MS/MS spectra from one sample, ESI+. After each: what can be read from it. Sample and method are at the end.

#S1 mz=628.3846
MEDIUM: 67.055 [C5H7+] 79.055 [C6H7+] 91.055 [C7H7+] 93.070 [C7H9+] 103.055 [C8H7+] 105.070 [C8H9+] 107.086 [C8H11+] 109.065 [C7H9O+] 119.086 [C9H11+] 131.050 [C9H7O+] 131.086 [C10H11+] 133.101 [C10H13+] 137.096 [C9H13O+] 143.086 [C11H11+] 145.101 [C11H13+] 149.096 [C10H13O+] 157.102 [C12H13+] 159.117 [C12H15+] 161.097 [C11H13O+] 169.101 [C13H13+] 175.112 [C12H15O+] 183.117 [C14H15+] 185.133 [C14H17+] 197.132 [C15H17+] 201.128 [C14H17O+] 213.128 [C15H17O+] 225.164 [C17H21+] 285.186 [C19H25O2+] 351.231 375.233 [C26H31O2+] 465.300 [C30H41O4+ loss of C6H13NO4]
TALL: 81.071 [C6H9+] 135.081 [C9H11O+] 243.175 [C17H23O+] 393.243 [C26H33O3+] 479.280 [C30H39O5+ loss of C6H15NO3]
Call: Ion formula probably C36H54NO8+. (p = 0.62). Collision energy 27.5.

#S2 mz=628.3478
MEDIUM: 79.055 [C6H7+] 105.071 [C8H9+] 117.070 [C9H9+] 129.070 [C10H9+] 131.049 [C9H7O+] 131.086 [C10H11+] 133.101 [C10H13+] 143.086 [C11H11+] 145.065 [C10H9O+] 145.101 [C11H13+] 163.076 [C10H11O2+] 173.096 [C12H13O+] 185.097 [C13H13O+] 231.137 259.131 277.144 [C16H21O4+] 465.227 [C28H33O6+ loss of C7H17NO3] 483.238 [C28H35O7+ loss of C7H15NO2] 565.279 [C33H41O8+ loss of C2H9NO] 583.290
TALL: 55.055 [C4H7+] 83.050 [C5H7O+] 91.055 [C7H7+] 119.086 [C9H11+] 147.080 [C10H11O+] 157.102 [C12H13+] 159.081 [C11H11O+] 161.096 [C11H13O+] 171.117 [C13H15+] 183.117 [C14H15+] 185.133 [C14H17+] 199.112 [C14H15O+] 213.128 [C15H17O+] 387.197 405.206 [C26H29O4+] 423.217 [C26H31O5+]
Call: Ion formula probably C35H50NO9+. (p = 0.63). Collision energy 27.5.

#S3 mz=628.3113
MEDIUM: 79.055 [C6H7+] 91.055 [C7H7+] 105.071 [C8H9+] 117.070 [C9H9+] 119.086 [C9H11+] 131.086 [C10H11+] 143.086 [C11H11+] 157.101 [C12H13+] 159.117 [C12H15+] 160.076 [C10H10NO+] 169.102 [C13H13+] 171.117 [C13H15+] 173.097 [C12H13O+] 174.091 [C11H12NO+] 187.112 [C13H15O+] 188.071 [C11H10NO2+] 211.112 [C15H15O+] 221.133 [C17H17+] 247.149 [C19H19+] 330.186 [C23H24NO+] 344.202 [C24H26NO+] 390.209 [C25H28NO3+] 400.191 404.225 418.202 [C26H28NO4+] 432.216 [C24H32O7+•] 436.212 [C26H30NO5+ loss of C8H16O5] 450.227 [C24H34O8+•] 468.239 [C27H34NO6+ loss of C7H12O4] 628.307 [precursor]
TALL: 55.055 [C4H7+] 82.029 83.050 [C5H7O+] 162.092 [C10H12NO+] 183.117 [C14H15+] 372.196 [C25H26NO2+]
Call: Ion formula probably C34H46NO10+. (p = 0.58). Collision energy 27.5.

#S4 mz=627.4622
MEDIUM: 53.039 [C4H5+] 83.086 [C6H11+] 97.065 [C6H9O+] 109.102 [C8H13+] 128.062 [C10H8+•] 129.070 [C10H9+] 135.117 [C10H15+] 147.117 [C11H15+] 157.101 [C12H13+] 159.117 [C12H15+] 169.102 [C13H13+] 171.117 [C13H15+] 195.117 [C15H15+] 273.186 [C18H25O2+] 275.200 [C18H27O2+] 335.257 337.275 [C21H37O3+]
TALL: 55.055 [C4H7+] 67.055 [C5H7+] 69.071 [C5H9+] 79.055 [C6H7+] 81.071 [C6H9+] 91.055 [C7H7+] 93.070 [C7H9+] 95.086 [C7H11+] 105.070 [C8H9+] 107.086 [C8H11+] 117.070 [C9H9+] 119.086 [C9H11+] 121.102 [C9H13+] 131.086 [C10H11+] 133.101 [C10H13+] 143.086 [C11H11+] 145.101 [C11H13+] 609.450 627.462 [precursor]
Call: Ion formula probably C39H63O6+. Collision energy 27.5.

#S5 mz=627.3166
MEDIUM: 55.019 [C3H3O+] 115.055 [C9H7+] 133.101 [C10H13+] 145.065 [C10H9O+] 145.101 [C11H13+] 169.101 [C13H13+] 171.081 [C12H11O+] 185.097 [C13H13O+] 327.174 [C24H23O+] 341.190 [C25H25O+] 479.242
TALL: 91.055 [C7H7+] 105.070 [C8H9+] 117.070 [C9H9+] 119.086 [C9H11+] 129.070 [C10H9+] 131.086 [C10H11+] 143.086 [C11H11+] 147.080 [C10H11O+] 157.101 [C12H13+] 159.081 [C11H11O+] 161.096 [C11H13O+] 163.075 [C10H11O2+] 171.117 [C13H15+] 173.096 [C12H13O+] 175.076 [C11H11O2+] 183.117 [C14H15+] 185.133 [C14H17+] 199.112 [C14H15O+] 213.127 [C15H17O+] 245.154 [C16H21O2+] 273.149 [C17H21O3+] 369.185 387.195 401.211 [C27H29O3+] 419.221 [C27H31O4+]
Call: Tentatively CC=C(C)C(=O)OC1C2OCC3(C)C(OC(C)=O)CC(OC(C)=O)C(C)(C23)C2CC(O)OC3CC(c4ccoc4)C(C)=C3C12C or a related isomer (C35H46O10, [M+H]+). (p = 0.50). Collision energy 27.5.
Candidates for C35H46O10 [M+H]+, with the chance of each: CC=C(C)C(=O)OC1C2OCC3(C)C(OC(C)=O)CC(OC(C)=O)C(C)(C23)C2CC(O)OC3CC(c4ccoc4)C(C)=C3C12C: 11% | CC=C(C)C(=O)OC1C2OCC3(C)C(OC(C)=O)CC(OC(C)=O)C(C)(C23)C2CC(O)OC3CC(c4ccco4)C(C)=C3C12C: 4% | not listed: 85%

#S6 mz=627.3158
MEDIUM: 55.019 [C3H3O+] 81.034 [C5H5O+] 93.071 [C7H9+] 133.101 [C10H13+] 145.065 [C10H9O+] 145.101 [C11H13+] 156.093 [C12H12+•] 183.117 [C14H15+] 185.096 [C13H13O+] 185.133 [C14H17+] 199.112 [C14H15O+] 229.123 [C15H17O2+] 245.154 [C16H21O2+] 345.184 359.200
TALL: 55.055 [C4H7+] 83.050 [C5H7O+] 91.055 [C7H7+] 105.070 [C8H9+] 117.070 [C9H9+] 119.086 [C9H11+] 129.070 [C10H9+] 131.086 [C10H11+] 143.086 [C11H11+] 147.081 [C10H11O+] 157.101 [C12H13+] 159.081 [C11H11O+] 161.096 [C11H13O+] 163.075 [C10H11O2+] 171.117 [C13H15+] 173.097 [C12H13O+] 175.075 [C11H11O2+] 213.128 [C15H17O+] 371.201 [C26H27O2+] 389.211 [C26H29O3+] 419.222 [C27H31O4+]
Call: Tentatively CC=C(C)C(=O)OC1C2OCC3(C)C(OC(C)=O)CC(OC(C)=O)C(C)(C23)C2CC(O)OC3CC(c4ccoc4)C(C)=C3C12C or a related isomer (C35H46O10, [M+H]+). (p = 0.51). Collision energy 27.5.
Candidates for C35H46O10 [M+H]+, with the chance of each: CC=C(C)C(=O)OC1C2OCC3(C)C(OC(C)=O)CC(OC(C)=O)C(C)(C23)C2CC(O)OC3CC(c4ccoc4)C(C)=C3C12C: 11% | CC=C(C)C(=O)OC1C2OCC3(C)C(OC(C)=O)CC(OC(C)=O)C(C)(C23)C2CC(O)OC3CC(c4ccco4)C(C)=C3C12C: 4% | not listed: 85%

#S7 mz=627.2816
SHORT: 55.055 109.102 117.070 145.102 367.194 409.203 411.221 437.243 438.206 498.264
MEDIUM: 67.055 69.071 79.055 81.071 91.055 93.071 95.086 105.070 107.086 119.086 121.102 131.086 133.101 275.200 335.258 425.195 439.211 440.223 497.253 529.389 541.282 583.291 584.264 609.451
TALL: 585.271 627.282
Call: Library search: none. Tentative formulas, best first: C35H39N4O7+ (score 0.08, explains 85%). Precursor loses C2H2O to 585.271, C3H2O3 to 541.282. By mass alone: 133.101 C10H13+, 131.086 C10H11+, 121.102 C9H13+, 119.086 C9H11+, 107.086 C8H11+, 105.070 C8H9+, 95.086 C7H11+, 93.071 C7H9+, 91.055 C7H7+, 81.071 C6H9+. Collision energy 27.5.

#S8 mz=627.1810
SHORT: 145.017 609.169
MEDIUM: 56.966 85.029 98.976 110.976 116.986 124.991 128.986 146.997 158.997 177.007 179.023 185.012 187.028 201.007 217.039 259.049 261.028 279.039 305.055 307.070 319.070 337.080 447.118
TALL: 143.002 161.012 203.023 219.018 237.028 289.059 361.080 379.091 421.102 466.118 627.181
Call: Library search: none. No formula scored well. Precursor loses C6H12O6 to 447.118. By mass alone: 85.029 C4H5O2+. Collision energy 27.5.

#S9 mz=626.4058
SHORT: 67.055 [C5H7+] 79.055 [C6H7+] 91.055 [C7H7+] 109.102 [C8H13+] 123.081 [C8H11O+] 123.117 [C9H15+] 131.086 [C10H11+] 135.081 [C9H11O+] 137.096 [C9H13O+] 143.086 [C11H11+] 161.133 [C12H17+] 173.133 [C13H17+] 175.112 [C12H15O+] 183.117 [C14H15+] 185.133 [C14H17+] 495.311 [C31H43O5+ loss of C6H13NO2]
MEDIUM: 55.055 [C4H7+] 81.071 [C6H9+] 93.071 [C7H9+] 95.086 [C7H11+] 100.076 [C5H10NO+] 105.070 [C8H9+] 107.086 [C8H11+] 119.086 [C9H11+] 121.102 [C9H13+] 133.101 [C10H13+] 145.101 [C11H13+] 147.117 [C11H15+] 157.101 [C12H13+] 159.117 [C12H15+] 171.117 [C13H15+] 309.222 [C22H29O+] 449.306 [C30H41O3+ loss of C7H15NO4]
TALL: 58.066 [C3H8N+] 83.050 [C5H7O+] 626.405 [precursor]
Call: Ion formula probably C37H56NO7+. (p = 0.79). Collision energy 27.5.

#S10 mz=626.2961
MEDIUM: 55.055 [C4H7+] 79.055 [C6H7+] 81.071 [C6H9+] 83.050 [C5H7O+] 91.055 [C7H7+] 93.070 [C7H9+] 105.034 [C7H5O+] 107.086 [C8H11+] 131.086 [C10H11+] 133.065 [C9H9O+] 133.102 [C10H13+] 143.086 [C11H11+] 145.101 [C11H13+] 147.081 [C10H11O+] 149.097 [C10H13O+] 156.093 [C12H12+•] 159.081 [C11H11O+] 159.116 [C12H15+] 169.101 [C13H13+] 173.096 [C12H13O+] 199.112 [C14H15O+] 221.132 [C17H17+] 245.154 [C16H21O2+] 437.192
TALL: 105.070 [C8H9+] 119.086 [C9H11+] 157.101 [C12H13+] 171.117 [C13H15+] 183.117 [C14H15+] 185.133 [C14H17+] 213.128 [C15H17O+] 369.207 [C23H29O4+] 387.219 [C26H29NO2+•] 451.213 [C27H31O6+ loss of C7H13NO4] 469.222 [C27H33O7+ loss of C7H11NO3] 487.233 [C27H35O8+ loss of C7H9NO2]
Call: Ion formula probably C34H44NO10+. (p = 0.81). Collision energy 27.5.

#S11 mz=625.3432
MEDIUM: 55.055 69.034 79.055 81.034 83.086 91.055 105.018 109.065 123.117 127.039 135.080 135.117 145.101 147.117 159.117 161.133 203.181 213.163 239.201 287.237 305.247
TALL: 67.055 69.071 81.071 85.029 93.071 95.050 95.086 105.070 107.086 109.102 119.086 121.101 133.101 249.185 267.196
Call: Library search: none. Tentative formulas, best first: C29H53O14+ (score 0.86, explains 87%). The first would be C29H52O14 as [M+H]+. Under C29H53O14+: fragment formulas: 287.237 C20H31O+, 267.196 C16H27O3+, 249.185 C16H25O2+, 239.201 C15H27O2+, 203.181 C15H23+, 161.133 C12H17+, 159.117 C12H15+, 147.117 C11H15+, 145.101 C11H13+, 135.117 C10H15+, 135.080 C9H11O+, 133.101 C10H13+, 127.039 C6H7O3+, 123.117 C9H15+, 121.101 C9H13+, 119.086 C9H11+, 109.102 C8H13+, 109.065 C7H9O+, 107.086 C8H11+, 105.070 C8H9+, 105.018 C3H5O4+, 95.086 C7H11+, 95.050 C6H7O+, 93.071 C7H9+, 91.055 C7H7+, 85.029 C4H5O2+, 83.086 C6H11+, 81.071 C6H9+, 81.034 C5H5O+, 79.055 C6H7+, 69.071 C5H9+, 69.034 C4H5O+, 67.055 C5H7+, 55.055 C4H7+. Collision energy 27.5.

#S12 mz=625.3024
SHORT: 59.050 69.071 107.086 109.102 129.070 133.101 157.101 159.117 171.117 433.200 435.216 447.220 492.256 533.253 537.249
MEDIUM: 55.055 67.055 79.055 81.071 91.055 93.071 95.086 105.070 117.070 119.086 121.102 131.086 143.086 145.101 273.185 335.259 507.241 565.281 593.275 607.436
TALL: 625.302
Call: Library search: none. No formula scored well. Precursor loses C2H4O2 to 565.281. By mass alone: 171.117 C13H15+, 159.117 C12H15+, 157.101 C12H13+, 145.101 C11H13+, 143.086 C11H11+, 133.101 C10H13+, 131.086 C10H11+, 129.070 C10H9+, 121.102 C9H13+, 119.086 C9H11+, 117.070 C9H9+, 109.102 C8H13+, 107.086 C8H11+, 105.070 C8H9+, 95.086 C7H11+, 93.071 C7H9+, 91.055 C7H7+, 81.071 C6H9+, 79.055 C6H7+. Often a marker: 91.055 (benzyl or tropylium); isomers are possible. Collision energy 27.5.

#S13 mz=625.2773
SHORT: 55.019 55.055 [C4H7+] 67.055 79.055 [C6H7+] 81.071 [C6H9+] 83.050 [C5H7O+] 91.055 [C7H7+] 103.055 [C8H7+] 105.070 [C8H9+] 117.070 [C9H9+] 119.086 [C9H11+] 129.070 [C10H9+] 131.049 [C9H7O+] 131.086 [C10H11+] 133.102 [C10H13+] 143.086 [C11H11+] 145.065 [C10H9O+] 147.080 [C10H11O+] 157.102 [C12H13+] 161.096 [C11H13O+] 169.102 [C13H13+] 171.117 [C13H15+] 173.097 [C12H13O+] 183.118 [C14H15+] 185.097 [C13H13O+] 185.133 [C14H17+] 213.128 [C15H17O+] 229.123 [C15H17O2+] 231.139 315.175 [C23H23O+] 387.195 [C24H28NaO3+] 405.208 [C26H29O4+] 445.296
MEDIUM: 159.081 [C11H11O+]
TALL: 477.225 [C27H34NaO6+ loss of C9H8O2] 625.277 [precursor]
Call: Tentatively Ohchinin, COC(=O)CC1C2(C)C3=C(C)C(c4ccoc4)CC3OC2C2OCC3(C)C(O)CC(OC(=O)C=Cc4ccccc4)C1(C)C23 or a related isomer (C36H42O8, [M+Na]+). Class: Prenol lipids. (p = 0.51). Collision energy 27.5.

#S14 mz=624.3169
MEDIUM: 91.055 [C7H7+] 93.070 [C7H9+] 105.070 [C8H9+] 131.086 [C10H11+] 133.101 [C10H13+] 143.085 [C11H11+] 157.101 [C12H13+] 169.101 [C13H13+] 171.117 [C13H15+] 183.117 [C14H15+] 195.117 [C15H15+] 207.117 [C16H15+] 221.132 [C17H17+] 233.132 [C18H17+] 243.117 [C19H15+] 245.134 257.133 [C20H17+] 258.140 [C20H18+•] 273.164 [C21H21+] 275.180 [C21H23+] 287.179 305.188 387.197 [C26H27O3+] 405.208 [C26H29O4+] 418.238 [C27H32NO3+] 464.245 [C28H34NO5+ loss of C7H12O4] 506.255 [C30H36NO6+ loss of C5H10O3] 524.265 [C30H38NO7+ loss of C5H8O2] 606.311
TALL: 55.055 [C4H7+] 83.050 [C5H7O+] 119.086 [C9H11+] 416.223 [C27H30NO3+] 428.223 [C28H30NO3+ loss of C7H16O6] 446.234 [C28H32NO4+ loss of C7H14O5] 624.319 [precursor]
Call: Ion formula probably C35H46NO9+. (p = 0.80). Collision energy 27.5.

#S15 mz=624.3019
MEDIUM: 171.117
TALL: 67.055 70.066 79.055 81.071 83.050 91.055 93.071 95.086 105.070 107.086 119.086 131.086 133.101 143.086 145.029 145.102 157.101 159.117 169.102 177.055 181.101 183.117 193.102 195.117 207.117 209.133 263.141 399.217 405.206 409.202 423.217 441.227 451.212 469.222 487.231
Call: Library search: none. No formula scored well. By mass alone: 171.117 C13H15+, 169.102 C13H13+, 157.101 C12H13+, 145.102 C11H13+, 143.086 C11H11+, 133.101 C10H13+, 131.086 C10H11+, 119.086 C9H11+, 107.086 C8H11+, 105.070 C8H9+, 95.086 C7H11+, 93.071 C7H9+, 91.055 C7H7+, 83.050 C5H7O+, 81.071 C6H9+, 79.055 C6H7+. Often a marker: 91.055 (benzyl or tropylium); isomers are possible. Collision energy 27.5.

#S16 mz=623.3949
SHORT: 463.211
MEDIUM: 53.040 [C4H5+] 55.055 [C4H7+] 67.055 [C5H7+] 79.055 [C6H7+] 81.034 [C5H5O+] 81.071 [C6H9+] 91.055 [C7H7+] 93.071 [C7H9+] 95.050 [C6H7O+] 95.086 [C7H11+] 97.065 [C6H9O+] 105.070 [C8H9+] 107.086 [C8H11+] 109.102 [C8H13+] 117.070 [C9H9+] 119.086 [C9H11+] 121.102 [C9H13+] 131.086 [C10H11+] 133.101 [C10H13+] 143.086 [C11H11+] 145.101 [C11H13+] 147.117 [C11H15+] 157.101 [C12H13+] 159.117 [C12H15+] 171.117 [C13H15+] 185.133 [C14H17+] 415.285 [C26H39O4+] 469.332 [C30H45O4+ loss of C8H10O3] 477.230 533.259 549.249 563.265 591.261
TALL: 105.034 [C7H5O+] 623.389 [precursor]
Call: Ion formula probably C38H55O7+. (p = 0.75). Collision energy 27.5.

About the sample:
Organism listed for the study: Melia azedarach
Mass spectrometer: Q Exactive
Data set: Reference metabolome of Melia azedarach, several tissues, redundant spectra removed
